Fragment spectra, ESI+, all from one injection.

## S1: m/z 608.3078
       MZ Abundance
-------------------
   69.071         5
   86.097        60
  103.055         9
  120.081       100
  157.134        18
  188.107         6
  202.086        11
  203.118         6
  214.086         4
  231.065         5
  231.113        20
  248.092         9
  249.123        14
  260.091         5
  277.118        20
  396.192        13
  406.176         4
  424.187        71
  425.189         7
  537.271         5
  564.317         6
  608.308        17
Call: Ion C32H42N5O7+, likely [M+H]+ of C32H41N5O7; structure open. Confidence 0.76. Energy setting: 27.5.
Assigned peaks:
m/z 608.308 precursor
m/z 537.271 C29H37N4O6+ (loss of C3H5NO)
m/z 424.187 C23H26N3O5+
m/z 406.176 C23H24N3O4+
m/z 396.192 C22H26N3O4+
m/z 277.118 C14H17N2O4+
m/z 260.091 C14H14NO4+
m/z 249.123 C13H17N2O3+
m/z 248.092 C13H14NO4+
m/z 231.113 C13H15N2O2+
m/z 231.065 C13H11O4+
m/z 214.086 C13H12NO2+
m/z 203.118 C12H15N2O+
m/z 202.086 C12H12NO2+
m/z 188.107 C12H14NO+
m/z 157.134 C8H17N2O+
m/z 120.081 C8H10N+
m/z 103.055 C8H7+
m/z 86.097 C5H12N+
m/z 69.071 C5H9+

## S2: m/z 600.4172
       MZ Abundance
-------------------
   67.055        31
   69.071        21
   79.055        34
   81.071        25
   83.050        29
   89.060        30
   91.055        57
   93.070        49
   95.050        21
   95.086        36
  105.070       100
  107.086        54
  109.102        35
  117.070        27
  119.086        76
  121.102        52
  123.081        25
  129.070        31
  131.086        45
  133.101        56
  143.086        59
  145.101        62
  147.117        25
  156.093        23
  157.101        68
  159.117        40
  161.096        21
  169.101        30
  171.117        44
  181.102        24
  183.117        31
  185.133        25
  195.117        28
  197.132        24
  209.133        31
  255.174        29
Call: By mass alone: 171.117 C13H15+, 169.101 C13H13+, 159.117 C12H15+, 157.101 C12H13+, 147.117 C11H15+, 145.101 C11H13+, 143.086 C11H11+, 133.101 C10H13+, 131.086 C10H11+, 129.070 C10H9+, 123.081 C8H11O+, 121.102 C9H13+, 119.086 C9H11+, 117.070 C9H9+, 109.102 C8H13+, 107.086 C8H11+, 105.070 C8H9+, 95.086 C7H11+, 95.050 C6H7O+, 93.070 C7H9+, 91.055 C7H7+, 89.060 C4H9O2+, 83.050 C5H7O+, 81.071 C6H9+. Energy setting: 27.5.

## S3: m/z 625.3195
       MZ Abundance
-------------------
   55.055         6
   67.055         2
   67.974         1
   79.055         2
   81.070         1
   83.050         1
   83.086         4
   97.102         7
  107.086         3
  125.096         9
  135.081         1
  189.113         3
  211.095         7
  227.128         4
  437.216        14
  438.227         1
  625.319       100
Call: Best ion formula, uncertain: C30H50NaO12+. Energy setting: 27.5.
Assigned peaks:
m/z 625.319 precursor
m/z 437.216 C21H34NaO8+
m/z 227.128 C12H19O4+
m/z 211.095 C9H16NaO4+
m/z 189.113 C9H17O4+
m/z 135.081 C9H11O+
m/z 125.096 C8H13O+
m/z 107.086 C8H11+
m/z 97.102 C7H13+
m/z 83.086 C6H11+
m/z 83.050 C5H7O+
m/z 81.070 C6H9+
m/z 79.055 C6H7+
m/z 67.055 C5H7+
m/z 55.055 C4H7+

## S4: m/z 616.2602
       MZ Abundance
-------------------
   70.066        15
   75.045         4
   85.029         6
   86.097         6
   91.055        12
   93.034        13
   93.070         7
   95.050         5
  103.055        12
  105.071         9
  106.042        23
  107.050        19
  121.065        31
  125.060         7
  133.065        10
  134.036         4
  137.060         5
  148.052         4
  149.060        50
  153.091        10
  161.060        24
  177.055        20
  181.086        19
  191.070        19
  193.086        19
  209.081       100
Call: [M+NH4]+ of C28H38O14; a weak lead is COc1cc(C=CCO)cc(OC)c1OC(CO)C(O)c1cc(OC)c(OC2OC(CO)C(O)C(O)C2O)c(OC)c1 or something close to it. Confidence 0.52. Energy setting: 27.5.
Assigned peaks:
m/z 209.081 C11H13O4+
m/z 193.086 C11H13O3+
m/z 191.070 C11H11O3+
m/z 181.086 C10H13O3+
m/z 177.055 C10H9O3+
m/z 161.060 C10H9O2+
m/z 153.091 C9H13O2+
m/z 149.060 C9H9O2+
m/z 137.060 C8H9O2+
m/z 133.065 C9H9O+
m/z 125.060 C7H9O2+
m/z 121.065 C8H9O+
m/z 107.050 C7H7O+
m/z 106.042 C7H6O+•
m/z 105.071 C8H9+
m/z 103.055 C8H7+
m/z 95.050 C6H7O+
m/z 93.070 C7H9+
m/z 93.034 C6H5O+
m/z 91.055 C7H7+
m/z 85.029 C4H5O2+
m/z 75.045 C3H7O2+

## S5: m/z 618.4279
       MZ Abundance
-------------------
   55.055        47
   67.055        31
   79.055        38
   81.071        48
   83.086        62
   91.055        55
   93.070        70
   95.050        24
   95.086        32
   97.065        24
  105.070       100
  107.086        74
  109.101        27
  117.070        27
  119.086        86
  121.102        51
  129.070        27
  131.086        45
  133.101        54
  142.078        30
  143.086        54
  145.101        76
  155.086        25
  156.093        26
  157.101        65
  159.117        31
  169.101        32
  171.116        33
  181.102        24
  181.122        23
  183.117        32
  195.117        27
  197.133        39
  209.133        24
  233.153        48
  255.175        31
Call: By mass alone: 169.101 C13H13+, 159.117 C12H15+, 157.101 C12H13+, 155.086 C12H11+, 145.101 C11H13+, 143.086 C11H11+, 133.101 C10H13+, 131.086 C10H11+, 129.070 C10H9+, 121.102 C9H13+, 119.086 C9H11+, 117.070 C9H9+, 109.101 C8H13+, 107.086 C8H11+, 105.070 C8H9+, 97.065 C6H9O+, 95.086 C7H11+, 95.050 C6H7O+, 93.070 C7H9+, 91.055 C7H7+, 83.086 C6H11+, 81.071 C6H9+, 79.055 C6H7+. Energy setting: 27.5.

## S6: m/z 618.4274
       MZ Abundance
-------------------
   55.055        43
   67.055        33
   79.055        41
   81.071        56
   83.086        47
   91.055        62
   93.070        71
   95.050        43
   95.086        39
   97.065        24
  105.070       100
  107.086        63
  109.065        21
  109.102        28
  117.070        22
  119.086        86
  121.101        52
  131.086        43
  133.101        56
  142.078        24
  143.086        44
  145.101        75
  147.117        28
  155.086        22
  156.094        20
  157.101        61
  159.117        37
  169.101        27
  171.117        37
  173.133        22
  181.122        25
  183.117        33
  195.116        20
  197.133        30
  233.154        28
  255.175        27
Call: By mass alone: 173.133 C13H17+, 171.117 C13H15+, 169.101 C13H13+, 159.117 C12H15+, 157.101 C12H13+, 155.086 C12H11+, 147.117 C11H15+, 145.101 C11H13+, 143.086 C11H11+, 133.101 C10H13+, 131.086 C10H11+, 121.101 C9H13+, 119.086 C9H11+, 117.070 C9H9+, 109.102 C8H13+, 109.065 C7H9O+, 107.086 C8H11+, 105.070 C8H9+, 97.065 C6H9O+, 95.086 C7H11+, 95.050 C6H7O+, 93.070 C7H9+, 91.055 C7H7+, 83.086 C6H11+, 81.071 C6H9+, 79.055 C6H7+. Energy setting: 27.5.

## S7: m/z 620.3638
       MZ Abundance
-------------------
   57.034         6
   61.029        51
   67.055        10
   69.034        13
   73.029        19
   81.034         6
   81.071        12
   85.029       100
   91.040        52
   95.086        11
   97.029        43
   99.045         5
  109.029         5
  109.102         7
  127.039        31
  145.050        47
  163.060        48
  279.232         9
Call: Best ion formula, uncertain: C30H54NO12+. Confidence 0.83. Energy setting: 27.5.
Assigned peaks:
m/z 279.232 C18H31O2+
m/z 163.060 C6H11O5+
m/z 145.050 C6H9O4+
m/z 127.039 C6H7O3+
m/z 109.102 C8H13+
m/z 109.029 C6H5O2+
m/z 99.045 C5H7O2+
m/z 97.029 C5H5O2+
m/z 95.086 C7H11+
m/z 91.040 C3H7O3+
m/z 85.029 C4H5O2+
m/z 81.071 C6H9+
m/z 81.034 C5H5O+
m/z 73.029 C3H5O2+
m/z 69.034 C4H5O+
m/z 67.055 C5H7+
m/z 61.029 C2H5O2+
m/z 57.034 C3H5O+

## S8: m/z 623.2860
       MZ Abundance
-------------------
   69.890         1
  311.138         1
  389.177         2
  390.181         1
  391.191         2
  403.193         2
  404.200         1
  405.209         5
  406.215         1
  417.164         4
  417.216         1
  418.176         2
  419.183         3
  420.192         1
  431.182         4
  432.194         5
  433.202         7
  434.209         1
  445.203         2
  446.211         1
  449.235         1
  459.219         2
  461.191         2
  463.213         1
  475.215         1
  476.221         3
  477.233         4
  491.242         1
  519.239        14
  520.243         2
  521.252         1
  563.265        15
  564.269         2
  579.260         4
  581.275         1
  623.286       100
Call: Best ion formula, uncertain: C36H39N4O6+. Confidence 0.51. Energy setting: 27.5.
Assigned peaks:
m/z 623.286 precursor
m/z 579.260 C34H35N4O5+ (loss of C2H4O)
m/z 521.252 C29H35N3O6+•
m/z 519.239 C32H31N4O3+
m/z 477.233 C35H29N2+
m/z 446.211 C31H28NO2+
m/z 434.209 C25H28N3O4+
m/z 420.192 C24H26N3O4+
m/z 418.176 C24H24N3O4+
m/z 417.164 C33H21+
m/z 405.209 C27H25N4+
m/z 403.193 C27H23N4+
m/z 390.181 C23H24N3O3+
m/z 389.177 C26H21N4+

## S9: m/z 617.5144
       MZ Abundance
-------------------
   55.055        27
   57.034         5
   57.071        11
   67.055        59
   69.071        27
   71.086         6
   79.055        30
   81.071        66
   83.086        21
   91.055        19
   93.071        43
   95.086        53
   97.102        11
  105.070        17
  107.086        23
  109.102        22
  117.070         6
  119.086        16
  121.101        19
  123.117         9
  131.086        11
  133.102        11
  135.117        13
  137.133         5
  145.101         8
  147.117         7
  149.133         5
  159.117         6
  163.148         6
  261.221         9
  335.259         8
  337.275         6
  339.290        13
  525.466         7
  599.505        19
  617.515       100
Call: Best ion formula, uncertain: C39H69O5+. Energy setting: 27.5.
Assigned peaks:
m/z 617.515 precursor
m/z 599.505 C39H67O4+ (loss of H2O)
m/z 339.290 C21H39O3+
m/z 337.275 C21H37O3+
m/z 335.259 C21H35O3+
m/z 261.221 C18H29O+
m/z 163.148 C12H19+
m/z 159.117 C12H15+
m/z 149.133 C11H17+
m/z 147.117 C11H15+
m/z 145.101 C11H13+
m/z 137.133 C10H17+
m/z 135.117 C10H15+
m/z 133.102 C10H13+
m/z 131.086 C10H11+
m/z 123.117 C9H15+
m/z 121.101 C9H13+
m/z 119.086 C9H11+
m/z 117.070 C9H9+
m/z 109.102 C8H13+
m/z 107.086 C8H11+
m/z 105.070 C8H9+
m/z 97.102 C7H13+
m/z 95.086 C7H11+
m/z 93.071 C7H9+
m/z 91.055 C7H7+
m/z 83.086 C6H11+
m/z 81.071 C6H9+
m/z 79.055 C6H7+
m/z 71.086 C5H11+
m/z 69.071 C5H9+
m/z 67.055 C5H7+
m/z 57.071 C4H9+
m/z 57.034 C3H5O+
m/z 55.055 C4H7+

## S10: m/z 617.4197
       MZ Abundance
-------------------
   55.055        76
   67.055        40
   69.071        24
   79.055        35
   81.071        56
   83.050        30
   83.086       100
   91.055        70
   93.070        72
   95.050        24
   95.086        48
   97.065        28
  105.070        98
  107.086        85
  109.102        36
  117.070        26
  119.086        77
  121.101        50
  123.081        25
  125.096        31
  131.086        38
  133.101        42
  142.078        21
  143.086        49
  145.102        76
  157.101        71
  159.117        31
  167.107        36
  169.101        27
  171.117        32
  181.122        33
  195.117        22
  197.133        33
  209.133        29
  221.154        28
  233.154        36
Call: Best ion formula, uncertain: C40H57O5+. Confidence 0.87. Energy setting: 27.5.
Assigned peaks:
m/z 233.154 C15H21O2+
m/z 221.154 C14H21O2+
m/z 209.133 C16H17+
m/z 197.133 C15H17+
m/z 195.117 C15H15+
m/z 181.122 C11H17O2+
m/z 171.117 C13H15+
m/z 169.101 C13H13+
m/z 167.107 C10H15O2+
m/z 159.117 C12H15+
m/z 157.101 C12H13+
m/z 145.102 C11H13+
m/z 143.086 C11H11+
m/z 142.078 C11H10+•
m/z 133.101 C10H13+
m/z 131.086 C10H11+
m/z 125.096 C8H13O+
m/z 123.081 C8H11O+
m/z 121.101 C9H13+
m/z 119.086 C9H11+
m/z 117.070 C9H9+
m/z 109.102 C8H13+
m/z 107.086 C8H11+
m/z 105.070 C8H9+
m/z 97.065 C6H9O+
m/z 95.086 C7H11+
m/z 95.050 C6H7O+
m/z 93.070 C7H9+
m/z 91.055 C7H7+
m/z 83.086 C6H11+
m/z 83.050 C5H7O+
m/z 81.071 C6H9+
m/z 79.055 C6H7+
m/z 69.071 C5H9+
m/z 67.055 C5H7+
m/z 55.055 C4H7+

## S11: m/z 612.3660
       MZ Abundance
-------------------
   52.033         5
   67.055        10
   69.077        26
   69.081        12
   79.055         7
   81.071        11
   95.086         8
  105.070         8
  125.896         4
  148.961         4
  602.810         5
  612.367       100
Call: By mass alone: 105.070 C8H9+, 95.086 C7H11+, 81.071 C6H9+, 79.055 C6H7+, 67.055 C5H7+. Energy setting: 27.5.

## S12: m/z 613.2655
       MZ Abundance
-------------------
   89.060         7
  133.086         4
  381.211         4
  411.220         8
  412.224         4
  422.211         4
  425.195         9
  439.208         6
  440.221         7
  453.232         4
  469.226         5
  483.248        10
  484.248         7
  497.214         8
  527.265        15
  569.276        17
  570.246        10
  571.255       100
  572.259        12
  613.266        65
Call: Losses from the precursor: C2H2O to 571.255, CO2 to 569.276, C3H2O3 to 527.265. By mass alone: 89.060 C4H9O2+. Energy setting: 27.5.

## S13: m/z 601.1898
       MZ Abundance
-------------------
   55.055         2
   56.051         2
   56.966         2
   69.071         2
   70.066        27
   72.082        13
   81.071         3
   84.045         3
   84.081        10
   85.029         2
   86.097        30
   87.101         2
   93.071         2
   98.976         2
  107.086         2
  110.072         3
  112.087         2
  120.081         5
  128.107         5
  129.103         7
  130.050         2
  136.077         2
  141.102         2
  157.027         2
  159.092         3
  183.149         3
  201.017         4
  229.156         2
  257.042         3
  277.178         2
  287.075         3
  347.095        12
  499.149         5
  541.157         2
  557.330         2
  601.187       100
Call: By mass alone: 159.092 C10H11N2+, 141.102 C7H13N2O+, 130.050 C5H8NO3+, 129.103 C6H13N2O+, 128.107 C7H14NO+, 120.081 C8H10N+, 112.087 C5H10N3+, 110.072 C5H8N3+, 107.086 C8H11+, 86.097 C5H12N+, 85.029 C4H5O2+, 84.081 C5H10N+, 84.045 C4H6NO+. Energy setting: 27.5.

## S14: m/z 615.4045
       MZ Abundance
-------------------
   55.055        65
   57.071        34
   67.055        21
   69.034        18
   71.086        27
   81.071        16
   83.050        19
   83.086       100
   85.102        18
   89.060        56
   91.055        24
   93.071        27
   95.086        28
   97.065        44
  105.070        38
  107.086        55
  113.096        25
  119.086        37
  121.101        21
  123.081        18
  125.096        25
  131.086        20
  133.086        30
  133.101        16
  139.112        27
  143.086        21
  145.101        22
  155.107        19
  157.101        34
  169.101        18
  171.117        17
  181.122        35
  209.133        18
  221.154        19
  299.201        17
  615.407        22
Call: By mass alone: 171.117 C13H15+, 169.101 C13H13+, 157.101 C12H13+, 155.107 C9H15O2+, 145.101 C11H13+, 143.086 C11H11+, 139.112 C9H15O+, 133.101 C10H13+, 133.086 C6H13O3+, 131.086 C10H11+, 125.096 C8H13O+, 123.081 C8H11O+, 121.101 C9H13+, 119.086 C9H11+, 113.096 C7H13O+, 107.086 C8H11+, 105.070 C8H9+, 97.065 C6H9O+, 95.086 C7H11+, 93.071 C7H9+, 91.055 C7H7+, 89.060 C4H9O2+, 85.102 C6H13+, 83.086 C6H11+. Energy setting: 27.5.

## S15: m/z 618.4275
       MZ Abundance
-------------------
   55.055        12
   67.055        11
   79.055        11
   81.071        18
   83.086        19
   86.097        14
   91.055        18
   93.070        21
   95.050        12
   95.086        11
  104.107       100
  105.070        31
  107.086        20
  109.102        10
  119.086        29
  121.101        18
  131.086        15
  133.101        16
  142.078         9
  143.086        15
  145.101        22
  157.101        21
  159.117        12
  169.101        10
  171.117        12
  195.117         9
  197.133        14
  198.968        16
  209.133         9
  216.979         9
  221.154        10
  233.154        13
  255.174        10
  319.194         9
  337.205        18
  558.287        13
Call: By mass alone: 169.101 C13H13+, 159.117 C12H15+, 157.101 C12H13+, 145.101 C11H13+, 143.086 C11H11+, 133.101 C10H13+, 131.086 C10H11+, 121.101 C9H13+, 119.086 C9H11+, 109.102 C8H13+, 107.086 C8H11+, 105.070 C8H9+, 104.107 C5H14NO+, 95.086 C7H11+, 95.050 C6H7O+, 93.070 C7H9+, 91.055 C7H7+, 86.097 C5H12N+, 83.086 C6H11+, 81.071 C6H9+, 79.055 C6H7+. Ranked ion formulas (unconfirmed): C36H61NO5P+ 0.09. Energy setting: 27.5.
